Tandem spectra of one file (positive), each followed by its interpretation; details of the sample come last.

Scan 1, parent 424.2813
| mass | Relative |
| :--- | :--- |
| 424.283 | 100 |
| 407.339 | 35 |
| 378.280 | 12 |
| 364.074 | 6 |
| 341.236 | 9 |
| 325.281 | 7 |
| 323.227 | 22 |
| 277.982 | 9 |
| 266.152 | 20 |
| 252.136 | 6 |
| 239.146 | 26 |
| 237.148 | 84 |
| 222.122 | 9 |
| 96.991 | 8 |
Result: Formula: undetermined. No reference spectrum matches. Retention 201 s.

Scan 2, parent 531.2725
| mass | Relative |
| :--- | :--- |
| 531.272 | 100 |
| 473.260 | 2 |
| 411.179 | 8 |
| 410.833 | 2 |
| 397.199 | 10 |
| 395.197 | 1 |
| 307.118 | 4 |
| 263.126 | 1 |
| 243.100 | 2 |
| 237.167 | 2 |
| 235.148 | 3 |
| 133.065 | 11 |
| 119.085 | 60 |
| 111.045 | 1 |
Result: Tentative composition C33H39O6+. This ion alone may not settle the call. (p = 0.77). Retention 132 s.
Annotated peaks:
  531.272: C33H39O6+ precursor
  411.179: C24H27O6+
  397.199: C24H29O5+
  307.118: C16H19O6+
  235.148: C18H19+
  133.065: C9H9O+
  119.085: C9H11+

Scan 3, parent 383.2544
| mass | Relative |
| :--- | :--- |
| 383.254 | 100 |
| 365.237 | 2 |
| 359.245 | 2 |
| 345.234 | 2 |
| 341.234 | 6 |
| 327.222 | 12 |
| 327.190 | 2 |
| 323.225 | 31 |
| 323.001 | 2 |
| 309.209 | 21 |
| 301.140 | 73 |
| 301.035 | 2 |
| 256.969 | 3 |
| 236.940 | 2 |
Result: The ion is C20H40KO4+. This ion alone may not settle the call. Retention 192 s.

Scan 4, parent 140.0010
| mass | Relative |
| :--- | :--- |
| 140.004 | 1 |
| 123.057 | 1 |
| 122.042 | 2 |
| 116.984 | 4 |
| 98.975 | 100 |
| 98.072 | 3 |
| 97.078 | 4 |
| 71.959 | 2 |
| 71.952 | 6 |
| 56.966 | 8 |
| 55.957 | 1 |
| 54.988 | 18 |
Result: Reads as inorganic or metal-containing ion. (p = 0.80). Retention 173 s.

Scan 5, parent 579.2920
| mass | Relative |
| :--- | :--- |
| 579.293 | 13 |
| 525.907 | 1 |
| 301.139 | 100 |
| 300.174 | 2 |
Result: Tentative composition C32H44NaO8+. (p = 0.84). Retention 194 s.
Annotated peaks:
  579.293: C32H44NaO8+ precursor
  301.139: C16H22NaO4+

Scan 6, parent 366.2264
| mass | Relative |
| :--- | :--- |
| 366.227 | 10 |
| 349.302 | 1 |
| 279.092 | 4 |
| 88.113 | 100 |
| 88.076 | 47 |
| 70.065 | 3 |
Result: Ranked ion formulas (unconfirmed): C20H32NO5+, score 0.61. Under C20H32NO5+: peaks explained: 88.113 C5H14N+, 88.076 C4H10NO+. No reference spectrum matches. Retention 144 s.

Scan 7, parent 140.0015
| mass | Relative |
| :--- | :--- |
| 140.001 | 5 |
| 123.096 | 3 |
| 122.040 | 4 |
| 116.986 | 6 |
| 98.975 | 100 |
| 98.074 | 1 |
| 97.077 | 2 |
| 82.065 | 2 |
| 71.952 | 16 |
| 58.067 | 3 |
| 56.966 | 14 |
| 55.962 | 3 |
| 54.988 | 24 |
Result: Reads as inorganic or metal-containing ion. (p = 0.80). Retention 146 s.

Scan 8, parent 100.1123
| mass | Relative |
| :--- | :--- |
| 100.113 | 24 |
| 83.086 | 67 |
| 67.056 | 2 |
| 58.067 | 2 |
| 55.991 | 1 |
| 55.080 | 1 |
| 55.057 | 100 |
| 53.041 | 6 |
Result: The ion is C6H14N+. Some main peaks are unassigned, so the spectrum may be mixed. Retention 132 s.

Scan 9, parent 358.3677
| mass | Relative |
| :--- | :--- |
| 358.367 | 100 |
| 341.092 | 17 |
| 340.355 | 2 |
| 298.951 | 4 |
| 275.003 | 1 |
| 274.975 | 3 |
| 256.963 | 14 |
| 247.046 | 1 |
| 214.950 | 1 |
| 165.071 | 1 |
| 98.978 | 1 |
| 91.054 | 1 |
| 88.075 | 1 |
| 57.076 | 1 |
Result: Tentative composition C22H48NO2+. Retention 167 s.

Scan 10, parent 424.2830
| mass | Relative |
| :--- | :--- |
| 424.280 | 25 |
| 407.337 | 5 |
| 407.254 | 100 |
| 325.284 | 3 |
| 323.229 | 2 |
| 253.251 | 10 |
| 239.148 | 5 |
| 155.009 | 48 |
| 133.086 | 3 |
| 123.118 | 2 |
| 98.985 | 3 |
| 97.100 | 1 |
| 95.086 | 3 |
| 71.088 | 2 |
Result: Losses from the precursor: NH3 to 407.254. Ranked ion formulas (unconfirmed): C25H39NNaO3+, score 0.11. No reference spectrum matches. Retention 109 s.

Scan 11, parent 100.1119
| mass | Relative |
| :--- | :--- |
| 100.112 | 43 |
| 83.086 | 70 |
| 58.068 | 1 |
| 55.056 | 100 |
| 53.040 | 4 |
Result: Tentative composition C6H14N+. A better scan would help confirm this. Retention 172 s.

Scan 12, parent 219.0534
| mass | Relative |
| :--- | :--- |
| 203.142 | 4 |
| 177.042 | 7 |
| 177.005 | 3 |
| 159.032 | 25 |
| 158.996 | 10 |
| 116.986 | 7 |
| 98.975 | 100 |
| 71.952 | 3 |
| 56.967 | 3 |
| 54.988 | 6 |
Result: Reads as metal adduct ion. (p = 0.60). Retention 151 s.

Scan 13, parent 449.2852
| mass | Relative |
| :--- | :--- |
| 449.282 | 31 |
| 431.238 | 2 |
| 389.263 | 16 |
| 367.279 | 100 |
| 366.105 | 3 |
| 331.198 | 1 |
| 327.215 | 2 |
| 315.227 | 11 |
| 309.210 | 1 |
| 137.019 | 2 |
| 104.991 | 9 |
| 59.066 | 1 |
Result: Losses from the precursor: C2H4O2 to 389.263. Ranked ion formulas (unconfirmed): C21H41N2O8+, score 0.20. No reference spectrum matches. Retention 193 s.

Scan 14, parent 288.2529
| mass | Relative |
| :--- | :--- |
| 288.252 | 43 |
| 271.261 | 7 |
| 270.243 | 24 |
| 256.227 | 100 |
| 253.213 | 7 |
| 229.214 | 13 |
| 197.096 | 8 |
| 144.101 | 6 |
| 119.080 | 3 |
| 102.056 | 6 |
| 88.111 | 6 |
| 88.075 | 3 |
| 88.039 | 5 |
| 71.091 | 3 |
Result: Likely formula C16H33NO3 ([M+H]+, ion C16H34NO3+). (p = 0.79). Retention 115 s.
Annotated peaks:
  288.252: C16H34NO3+ precursor
  270.243: C16H32NO2+ (loss of H2O)
  256.227: C15H30NO2+ (loss of CH4O)
  229.214: C14H29O2+ (loss of C2H5NO)
  144.101: C7H14NO2+
  88.111: C5H14N+
  88.039: C3H6NO2+

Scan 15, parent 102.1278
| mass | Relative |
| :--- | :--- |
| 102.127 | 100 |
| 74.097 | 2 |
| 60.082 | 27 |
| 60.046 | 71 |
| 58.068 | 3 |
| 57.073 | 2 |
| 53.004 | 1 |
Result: Tentative composition C6H16N+. Retention 143 s.

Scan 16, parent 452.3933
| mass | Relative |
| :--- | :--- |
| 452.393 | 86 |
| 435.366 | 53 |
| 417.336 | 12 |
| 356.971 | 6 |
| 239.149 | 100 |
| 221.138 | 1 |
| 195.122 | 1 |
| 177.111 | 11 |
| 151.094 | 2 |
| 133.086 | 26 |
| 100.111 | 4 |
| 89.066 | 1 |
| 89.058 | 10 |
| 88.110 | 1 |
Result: [M+NH4]+ of C24H50O6; a weak lead is CCCCCCCCCCCCCCOCCOCCOCCOCCOCCO or something close to it. Class: Organooxygen compounds. (p = 0.51). Retention 140 s.
Candidates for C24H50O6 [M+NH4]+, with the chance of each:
  CCCCCCCCCCCCCCOCCOCCOCCOCCOCCO: 0.43
  CCCCCCCCCCCCC(C)OCCOCCOCCOCCOCCO (in silico): 0.05
  none of these: 0.52
Annotated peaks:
  452.393: C24H54NO6+ precursor
  435.366: C24H51O6+ (loss of NH3)
  239.149: C10H23O6+

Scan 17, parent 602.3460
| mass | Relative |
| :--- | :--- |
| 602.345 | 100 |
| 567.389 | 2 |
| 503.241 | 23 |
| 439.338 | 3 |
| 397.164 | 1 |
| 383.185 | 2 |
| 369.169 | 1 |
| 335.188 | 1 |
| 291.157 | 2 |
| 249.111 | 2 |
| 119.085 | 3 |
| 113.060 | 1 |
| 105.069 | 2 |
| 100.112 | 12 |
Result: By mass alone: 119.085 C9H11+, 105.069 C8H9+, 100.112 C6H14N+. Formula: undetermined. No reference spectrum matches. Retention 99 s.

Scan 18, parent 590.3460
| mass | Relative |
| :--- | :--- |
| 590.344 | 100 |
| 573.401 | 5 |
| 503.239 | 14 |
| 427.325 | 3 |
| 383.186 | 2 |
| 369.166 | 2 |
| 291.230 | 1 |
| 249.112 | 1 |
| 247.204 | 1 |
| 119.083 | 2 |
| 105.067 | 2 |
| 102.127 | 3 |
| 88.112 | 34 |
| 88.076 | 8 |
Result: By mass alone: 102.127 C6H16N+, 88.112 C5H14N+, 88.076 C4H10NO+. Formula: undetermined. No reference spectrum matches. Retention 96 s.

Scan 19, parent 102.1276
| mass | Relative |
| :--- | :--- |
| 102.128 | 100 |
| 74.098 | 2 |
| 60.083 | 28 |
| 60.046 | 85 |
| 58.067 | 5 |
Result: Tentative composition C6H16N+. Retention 173 s.

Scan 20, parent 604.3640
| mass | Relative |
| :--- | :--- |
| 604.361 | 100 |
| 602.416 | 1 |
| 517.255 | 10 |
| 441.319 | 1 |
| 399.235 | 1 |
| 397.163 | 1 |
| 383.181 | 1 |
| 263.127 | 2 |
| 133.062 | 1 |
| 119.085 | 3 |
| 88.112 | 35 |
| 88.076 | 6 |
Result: By mass alone: 119.085 C9H11+, 88.112 C5H14N+, 88.076 C4H10NO+. Formula: undetermined. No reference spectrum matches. Retention 113 s.

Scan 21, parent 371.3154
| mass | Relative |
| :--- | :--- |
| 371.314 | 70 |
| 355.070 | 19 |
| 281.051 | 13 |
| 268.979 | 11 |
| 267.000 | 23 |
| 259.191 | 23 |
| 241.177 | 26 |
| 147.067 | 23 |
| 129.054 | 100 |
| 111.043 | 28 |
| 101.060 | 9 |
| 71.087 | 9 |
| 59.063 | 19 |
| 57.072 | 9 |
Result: By mass alone: 101.060 C5H9O2+. Ranked ion formulas (unconfirmed): C22H43O4+, score 0.27. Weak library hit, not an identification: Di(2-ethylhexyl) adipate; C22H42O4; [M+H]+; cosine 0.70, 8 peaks. Retention 149 s.

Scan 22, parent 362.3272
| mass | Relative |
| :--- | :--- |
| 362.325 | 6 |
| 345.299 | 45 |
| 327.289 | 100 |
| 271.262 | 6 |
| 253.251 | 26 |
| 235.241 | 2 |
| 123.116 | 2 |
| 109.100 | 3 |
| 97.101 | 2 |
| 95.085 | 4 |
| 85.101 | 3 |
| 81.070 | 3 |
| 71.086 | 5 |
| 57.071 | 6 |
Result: Probably MG 17:0, C20H40O4, as [M+NH4]+. (p = 0.83). Retention 193 s.
Annotated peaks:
  362.325: C20H44NO4+ precursor
  345.299: C20H41O4+ (loss of NH3)
  327.289: C20H39O3+ (loss of H2O + NH3)
  271.262: C17H35O2+ (loss of C3H9NO2)
  253.251: C17H33O+
  95.085: C7H11+

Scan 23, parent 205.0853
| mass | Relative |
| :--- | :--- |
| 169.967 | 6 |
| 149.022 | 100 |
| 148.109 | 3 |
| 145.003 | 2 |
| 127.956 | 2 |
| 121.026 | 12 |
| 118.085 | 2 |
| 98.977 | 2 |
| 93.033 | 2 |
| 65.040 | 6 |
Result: Likely Monobutyl phthalate, CCCCOC(=O)c1ccccc1C(=O)O or a close isomer (C12H14O4, [M+H-H2O]+). (p = 0.81). Retention 154 s.
Candidates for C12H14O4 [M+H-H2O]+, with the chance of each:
  Monobutyl phthalate, CCCCOC(=O)c1ccccc1C(=O)O: 0.39
  none of these: 0.61
Annotated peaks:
  149.022: C8H5O3+ (loss of C4H8)

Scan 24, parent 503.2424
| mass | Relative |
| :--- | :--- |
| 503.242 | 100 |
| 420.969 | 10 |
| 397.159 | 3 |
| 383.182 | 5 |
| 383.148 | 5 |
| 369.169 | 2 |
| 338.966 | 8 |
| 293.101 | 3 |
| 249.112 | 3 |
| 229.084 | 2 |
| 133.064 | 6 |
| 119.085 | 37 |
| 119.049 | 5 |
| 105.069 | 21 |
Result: By mass alone: 119.085 C9H11+, 105.069 C8H9+. Ranked ion formulas (unconfirmed): C31H35O6+, score 0.36. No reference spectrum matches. Retention 102 s.

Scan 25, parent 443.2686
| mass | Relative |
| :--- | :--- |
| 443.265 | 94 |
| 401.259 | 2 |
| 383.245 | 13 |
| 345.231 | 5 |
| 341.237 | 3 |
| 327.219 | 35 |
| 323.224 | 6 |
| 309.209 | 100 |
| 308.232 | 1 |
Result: Losses from the precursor: C2H4O2 to 383.245. Ranked ion formulas (unconfirmed): C20H45O6P2+, score 0.14. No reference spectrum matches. Retention 193 s.

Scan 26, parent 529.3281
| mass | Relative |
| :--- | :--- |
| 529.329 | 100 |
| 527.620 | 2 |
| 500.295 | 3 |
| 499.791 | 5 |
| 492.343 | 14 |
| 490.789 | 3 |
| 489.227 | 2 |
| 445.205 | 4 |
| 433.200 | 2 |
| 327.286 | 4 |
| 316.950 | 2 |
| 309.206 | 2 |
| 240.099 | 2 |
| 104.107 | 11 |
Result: By mass alone: 104.107 C5H14NO+. Commonly read as 104.107 (choline), though other structures fit. Formula: undetermined. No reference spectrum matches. Retention 122 s.

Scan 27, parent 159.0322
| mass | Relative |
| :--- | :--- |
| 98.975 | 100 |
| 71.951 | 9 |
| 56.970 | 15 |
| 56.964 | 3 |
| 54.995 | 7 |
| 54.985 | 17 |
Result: Reads as inorganic or metal-containing ion. (p = 0.80). Retention 138 s.

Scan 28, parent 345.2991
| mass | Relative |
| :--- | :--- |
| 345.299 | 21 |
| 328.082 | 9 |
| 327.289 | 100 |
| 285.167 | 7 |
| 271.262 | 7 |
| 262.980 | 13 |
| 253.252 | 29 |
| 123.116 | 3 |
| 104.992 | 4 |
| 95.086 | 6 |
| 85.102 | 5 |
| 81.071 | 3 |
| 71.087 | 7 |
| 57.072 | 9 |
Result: Tentatively the lipid MG 17:0 (C20H40O4, [M+H]+). (p = 0.62). Retention 199 s.
Annotated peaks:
  345.299: C20H41O4+ precursor
  327.289: C20H39O3+ (loss of H2O)
  271.262: C17H35O2+ (loss of C3H6O2)
  253.252: C17H33O+ (loss of C3H8O3)
  95.086: C7H11+
  85.102: C6H13+

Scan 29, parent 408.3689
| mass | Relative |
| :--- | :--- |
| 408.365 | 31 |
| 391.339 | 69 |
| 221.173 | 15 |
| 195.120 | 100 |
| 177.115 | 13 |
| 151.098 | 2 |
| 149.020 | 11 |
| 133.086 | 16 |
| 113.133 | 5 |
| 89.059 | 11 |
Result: The ion is C22H50NO5+. Retention 139 s.

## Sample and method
Preparation in this study: Serum lipid extraction.
Run details: run type: standard; material: lipid standards; method: LC-QTOF positive mode
Study: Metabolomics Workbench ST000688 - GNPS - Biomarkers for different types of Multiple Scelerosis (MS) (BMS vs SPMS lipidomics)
